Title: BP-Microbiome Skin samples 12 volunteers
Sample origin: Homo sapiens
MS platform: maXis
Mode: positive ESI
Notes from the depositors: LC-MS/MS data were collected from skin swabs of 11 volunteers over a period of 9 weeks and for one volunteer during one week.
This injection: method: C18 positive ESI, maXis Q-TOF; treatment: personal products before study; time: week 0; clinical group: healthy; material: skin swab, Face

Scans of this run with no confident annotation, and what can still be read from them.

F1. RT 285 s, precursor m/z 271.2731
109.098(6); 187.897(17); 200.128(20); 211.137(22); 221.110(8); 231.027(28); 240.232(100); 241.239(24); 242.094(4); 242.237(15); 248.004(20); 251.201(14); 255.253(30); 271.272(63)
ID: Best ion formula, uncertain: C16H35N2O+. A better scan would help confirm this.

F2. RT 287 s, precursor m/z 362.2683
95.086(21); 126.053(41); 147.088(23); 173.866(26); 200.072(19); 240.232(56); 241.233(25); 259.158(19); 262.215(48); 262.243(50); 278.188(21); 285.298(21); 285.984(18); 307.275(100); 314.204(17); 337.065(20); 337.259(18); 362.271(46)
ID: Best ion formula, uncertain: C22H36NO3+. A better scan would help confirm this. Much of the strong signal is not assigned to this ion.

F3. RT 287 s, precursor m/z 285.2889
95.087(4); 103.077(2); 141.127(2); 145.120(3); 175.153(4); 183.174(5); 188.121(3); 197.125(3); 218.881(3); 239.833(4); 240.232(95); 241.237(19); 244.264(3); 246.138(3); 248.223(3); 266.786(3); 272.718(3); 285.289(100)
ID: Losses from the precursor: C2H7N to 240.232. Best ion formula, uncertain: C17H37N2O+. (p = 0.57).
Possible structures for C17H36N2O [M+H]+ (probability): N-[2-(dimethylamino)ethyl]tridecanamide, CCCCCCCCCCCCC(=O)NCCN(C)C (13%) | N-[3-(Dimethylamino)propyl]dodecanamide, CCCCCCCCCCCC(=O)NCCCN(C)C (8%) | N-[3-(ethylamino)propyl]dodecanamide, CCCCCCCCCCCC(=O)NCCCNCC (5%) | not listed (74%)

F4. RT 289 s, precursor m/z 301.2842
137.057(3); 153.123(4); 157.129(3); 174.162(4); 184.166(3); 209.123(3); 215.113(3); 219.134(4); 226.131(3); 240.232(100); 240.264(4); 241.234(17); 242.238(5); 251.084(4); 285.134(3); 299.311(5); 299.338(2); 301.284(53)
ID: Ion C17H37N2O2+, likely [M+H]+ of C17H36N2O2; structure open. A better scan would help confirm this. (p = 0.78).
Possible structures (probability): lauramidopropyl dimethylamine oxide, CCCCCCCCCCCC(=O)NCCC[N+](C)(C)[O-] as [M+H]+ (23%) | N-[3-(2-aminoethoxy)propyl]dodecanamide, CCCCCCCCCCCC(=O)NCCCOCCN as [M+H]+ (6%) | 3-(dodecanoylamino)propyl-hydroxy-dimethylazanium, CCCCCCCCCCCC(=O)NCCC[N+](C)(C)O as [M]+ (5%) | N-[3-(1-hydroxyethylamino)propyl]dodecanamide, CCCCCCCCCCCC(=O)NCCCNC(C)O as [M+H]+ (4%) | N-[3-(2-hydroxyethylamino)propyl]dodecanamide, CCCCCCCCCCCC(=O)NCCCNCCO as [M+H]+ (4%) | not listed (58%)

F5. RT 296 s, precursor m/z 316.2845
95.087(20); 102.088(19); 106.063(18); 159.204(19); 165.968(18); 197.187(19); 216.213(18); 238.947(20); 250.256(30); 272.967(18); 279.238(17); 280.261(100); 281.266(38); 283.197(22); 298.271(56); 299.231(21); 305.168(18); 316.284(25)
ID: Losses from the precursor: 2 H2O to 280.261. Fragment formulas: 298.271 C18H36NO2+, 280.261 C18H34NO+. Best ion formula, uncertain: C18H38NO3+. Much of the strong signal is not assigned to this ion.

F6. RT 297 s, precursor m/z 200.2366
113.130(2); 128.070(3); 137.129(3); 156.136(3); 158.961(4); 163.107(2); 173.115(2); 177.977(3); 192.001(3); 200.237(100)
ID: Best ion formula, uncertain: C13H30N+. A better scan would help confirm this.

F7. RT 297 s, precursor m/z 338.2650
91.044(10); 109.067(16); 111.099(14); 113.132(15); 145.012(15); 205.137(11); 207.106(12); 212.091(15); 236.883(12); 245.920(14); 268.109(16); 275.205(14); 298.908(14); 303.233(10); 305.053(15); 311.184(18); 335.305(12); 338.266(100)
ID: Best ion formula, uncertain: C18H37NNaO3+. This ion alone may not settle the call. Much of the strong signal is not assigned to this ion.

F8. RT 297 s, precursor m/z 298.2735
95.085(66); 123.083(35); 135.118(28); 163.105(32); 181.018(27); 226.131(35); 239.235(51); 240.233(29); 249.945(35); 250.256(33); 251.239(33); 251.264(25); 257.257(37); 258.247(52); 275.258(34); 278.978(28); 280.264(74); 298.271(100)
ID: Losses from the precursor: H2O to 280.264. Fragments: 280.264 C18H34NO+, 239.235 C16H31O+, 95.085 C7H11+. Composition C18H36NO2+; not identified further. Much of the strong signal is not assigned to this ion.

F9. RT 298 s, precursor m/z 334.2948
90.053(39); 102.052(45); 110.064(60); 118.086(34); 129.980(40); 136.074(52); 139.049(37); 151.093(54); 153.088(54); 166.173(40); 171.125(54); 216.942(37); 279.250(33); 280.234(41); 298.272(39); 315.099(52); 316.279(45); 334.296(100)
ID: Losses from the precursor: 2 H2O to 298.272. Best ion formula, uncertain: C18H40NO4+. A better scan would help confirm this. Much of the strong signal is not assigned to this ion.

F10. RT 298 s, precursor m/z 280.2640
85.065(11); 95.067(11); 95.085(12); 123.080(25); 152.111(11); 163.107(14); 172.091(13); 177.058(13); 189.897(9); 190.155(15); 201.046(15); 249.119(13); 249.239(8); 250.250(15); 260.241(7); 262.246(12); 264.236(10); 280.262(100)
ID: Assigned ions: 123.080 C8H11O+, 95.085 C7H11+. Best ion formula, uncertain: C18H34NO+.

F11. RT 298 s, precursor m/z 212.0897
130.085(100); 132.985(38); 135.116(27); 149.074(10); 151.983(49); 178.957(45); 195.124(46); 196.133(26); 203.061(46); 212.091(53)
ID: Best ion formula, uncertain: C8H15NNaO4+. This ion alone may not settle the call. Much of the strong signal is not assigned to this ion.

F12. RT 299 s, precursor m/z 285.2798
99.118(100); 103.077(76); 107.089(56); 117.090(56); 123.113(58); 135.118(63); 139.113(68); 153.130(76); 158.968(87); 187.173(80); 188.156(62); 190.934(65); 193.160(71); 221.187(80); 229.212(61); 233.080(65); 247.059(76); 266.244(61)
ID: By mass alone: 99.118 C7H15+. No confident formula. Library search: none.

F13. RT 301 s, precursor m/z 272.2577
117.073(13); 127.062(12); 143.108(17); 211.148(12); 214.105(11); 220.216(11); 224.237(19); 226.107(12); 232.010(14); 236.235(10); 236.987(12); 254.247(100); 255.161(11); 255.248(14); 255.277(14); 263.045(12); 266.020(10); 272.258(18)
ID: Losses from the precursor: H2O to 254.247. Fragment formulas: 254.247 C16H32NO+, 224.237 C15H30N+, 143.108 C8H15O2+. Best ion formula, uncertain: C16H34NO2+.

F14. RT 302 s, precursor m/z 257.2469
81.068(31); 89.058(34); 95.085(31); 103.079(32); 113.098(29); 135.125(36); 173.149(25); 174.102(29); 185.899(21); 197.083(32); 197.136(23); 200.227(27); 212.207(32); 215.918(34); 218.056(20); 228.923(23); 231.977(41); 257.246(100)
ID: Best ion formula, uncertain: C16H33O2+. Much of the strong signal is not assigned to this ion.

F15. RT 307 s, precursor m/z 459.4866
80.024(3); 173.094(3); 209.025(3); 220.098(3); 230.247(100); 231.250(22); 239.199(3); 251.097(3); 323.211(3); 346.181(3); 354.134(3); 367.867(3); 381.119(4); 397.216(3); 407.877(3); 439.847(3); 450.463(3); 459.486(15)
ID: Best ion formula, uncertain: C28H63N2O2+. A better scan would help confirm this. (p = 0.76)

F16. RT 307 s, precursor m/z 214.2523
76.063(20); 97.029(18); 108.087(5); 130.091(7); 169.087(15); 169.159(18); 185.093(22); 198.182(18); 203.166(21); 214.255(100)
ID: Best ion formula, uncertain: C14H32N+. A better scan would help confirm this.

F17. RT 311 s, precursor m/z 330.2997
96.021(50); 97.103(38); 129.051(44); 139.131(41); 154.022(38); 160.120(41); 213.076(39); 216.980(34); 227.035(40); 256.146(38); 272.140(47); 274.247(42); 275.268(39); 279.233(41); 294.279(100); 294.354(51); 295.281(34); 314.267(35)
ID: Losses from the precursor: 2 H2O to 294.279. Main product ions: 314.267 C18H36NO3+, 294.279 C19H36NO+. Best ion formula, uncertain: C19H40NO3+. Much of the strong signal is not assigned to this ion.

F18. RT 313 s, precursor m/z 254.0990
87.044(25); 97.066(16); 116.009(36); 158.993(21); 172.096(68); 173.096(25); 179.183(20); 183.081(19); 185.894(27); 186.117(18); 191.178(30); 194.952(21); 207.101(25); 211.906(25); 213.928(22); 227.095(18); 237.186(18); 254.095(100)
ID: By mass alone: 97.066 C6H9O+, 87.044 C4H7O2+. No confident formula. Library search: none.

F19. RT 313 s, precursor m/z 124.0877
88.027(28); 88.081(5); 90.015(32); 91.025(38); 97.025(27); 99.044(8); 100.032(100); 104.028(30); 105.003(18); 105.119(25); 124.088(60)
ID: Best ion formula, uncertain: C6H10N3+. A better scan would help confirm this. Much of the strong signal is not assigned to this ion.

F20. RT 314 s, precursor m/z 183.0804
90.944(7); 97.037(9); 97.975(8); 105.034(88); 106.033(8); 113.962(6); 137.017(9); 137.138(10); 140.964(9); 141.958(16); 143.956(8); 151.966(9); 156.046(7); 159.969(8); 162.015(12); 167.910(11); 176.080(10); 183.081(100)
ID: Losses from the precursor: C6H6 to 105.034. [M+H]+ of C13H10O; best candidate, uncertain: Benzophenone, O=C(c1ccccc1)c1ccccc1.

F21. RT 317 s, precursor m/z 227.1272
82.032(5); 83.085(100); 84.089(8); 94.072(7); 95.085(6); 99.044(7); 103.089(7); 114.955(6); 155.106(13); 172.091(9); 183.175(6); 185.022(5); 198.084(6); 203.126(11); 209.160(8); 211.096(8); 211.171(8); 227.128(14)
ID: Fragment formulas: 211.096 C11H15O4+, 155.106 C9H15O2+, 99.044 C5H7O2+, 95.085 C7H11+, 83.085 C6H11+. Best ion formula, uncertain: C12H19O4+. (p = 0.70).
Possible structures for C12H18O4 [M+H]+ (probability): 1,6-Bis(acryloyloxy)hexane, C=CC(=O)OCCCCCCOC(=O)C=C (13%) | (3-methyl-5-prop-2-enoyloxypentyl) prop-2-enoate, C=CC(=O)OCCC(C)CCOC(=O)C=C (7%) | (2,3-dimethyl-4-prop-2-enoyloxybutyl) prop-2-enoate, C=CC(=O)OCC(C)C(C)COC(=O)C=C (4%) | not listed (76%)

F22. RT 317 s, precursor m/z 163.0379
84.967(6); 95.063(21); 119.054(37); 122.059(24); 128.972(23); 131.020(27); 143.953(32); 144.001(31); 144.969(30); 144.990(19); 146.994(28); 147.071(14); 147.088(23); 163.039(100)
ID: Best ion formula, uncertain: C9H7O3+. A better scan would help confirm this. Much of the strong signal is not assigned to this ion.

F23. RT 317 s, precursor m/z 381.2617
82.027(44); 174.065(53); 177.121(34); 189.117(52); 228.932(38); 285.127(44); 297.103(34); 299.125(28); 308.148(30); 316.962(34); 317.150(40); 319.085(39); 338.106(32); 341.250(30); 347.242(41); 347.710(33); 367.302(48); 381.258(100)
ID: Best ion formula, uncertain: C20H38NaO5+. This ion alone may not settle the call. Much of the strong signal is not assigned to this ion.

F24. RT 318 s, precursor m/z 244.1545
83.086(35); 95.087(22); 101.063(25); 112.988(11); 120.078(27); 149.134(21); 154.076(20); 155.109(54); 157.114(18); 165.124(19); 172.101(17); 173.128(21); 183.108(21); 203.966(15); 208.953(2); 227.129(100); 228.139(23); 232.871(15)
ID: Best ion formula, uncertain: C12H22NO4+. A better scan would help confirm this. Much of the strong signal is not assigned to this ion.

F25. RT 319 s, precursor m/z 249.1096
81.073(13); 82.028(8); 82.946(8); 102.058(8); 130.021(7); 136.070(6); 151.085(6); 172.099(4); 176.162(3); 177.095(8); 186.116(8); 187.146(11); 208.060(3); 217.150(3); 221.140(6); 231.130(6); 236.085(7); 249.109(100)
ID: Best ion formula, uncertain: C12H18NaO4+. This ion alone may not settle the call.
